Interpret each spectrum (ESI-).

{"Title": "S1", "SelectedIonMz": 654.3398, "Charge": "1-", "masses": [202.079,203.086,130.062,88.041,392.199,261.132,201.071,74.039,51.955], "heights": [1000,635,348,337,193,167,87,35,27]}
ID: Ranked ion formulas (unconfirmed): C35H48N3O9-, score 0.43. Fragments with one fitting formula: 88.041 C3H6NO2-. Eluted at 6.4 min. CE 33.

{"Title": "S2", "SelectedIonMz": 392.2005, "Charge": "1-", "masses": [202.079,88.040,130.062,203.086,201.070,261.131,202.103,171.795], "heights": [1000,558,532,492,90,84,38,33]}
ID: Ranked ion formulas (unconfirmed): C20H30N3O3S-, score 0.19. Fragments with one fitting formula: 88.040 C3H6NO2-. Eluted at 6.4 min. CE 33.

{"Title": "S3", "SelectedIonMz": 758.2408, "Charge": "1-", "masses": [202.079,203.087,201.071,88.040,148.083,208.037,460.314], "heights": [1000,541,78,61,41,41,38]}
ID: Ranked ion formulas (unconfirmed): C35H40N3O16-, score 0.19. Fragments with one fitting formula: 88.040 C3H6NO2-. Eluted at 6.4 min. CE 33.

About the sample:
Mass spectrometer: Thermo Orbitrap Exploris 120
Run details: run type: pooled QC; chromatography: HILIC; ACQUITY UPLC BEH Amide (150 x 2.1 mm, 1.7 μm); material: Colon
Data set: The colon tissues from TIGARf/f mice,DSS-induced TIGARf/f mice,TIGARf/fVil1-Cre mice and DSS-induced TIGARf/fVil1-Cre mice
